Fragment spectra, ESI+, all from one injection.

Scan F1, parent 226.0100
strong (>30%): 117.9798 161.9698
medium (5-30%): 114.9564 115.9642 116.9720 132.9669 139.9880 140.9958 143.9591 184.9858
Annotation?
Likely inorganic or metal-containing ion. (p = 0.80). It comes off at 430 s.

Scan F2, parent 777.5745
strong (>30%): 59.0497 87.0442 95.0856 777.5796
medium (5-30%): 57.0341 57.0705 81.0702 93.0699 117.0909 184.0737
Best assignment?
Tentative composition C44H83NaO7P+. This ion alone may not settle the call. (p = 0.87). It comes off at 430 s.

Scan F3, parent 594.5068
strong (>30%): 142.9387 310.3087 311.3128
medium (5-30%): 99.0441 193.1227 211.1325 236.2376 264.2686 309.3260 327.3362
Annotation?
No confident formula. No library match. It comes off at 430 s.

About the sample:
Species: Homo sapiens
Mass spectrometer: Q Exactive
Extract: ethanol-water (9:1)
Material: oral cavity
Clinical group: healthy
Method: C18 positive ESI, Q Exactive
Project: Amerindians UrbanizationGradient
Tags: feces, urine, skin, urban
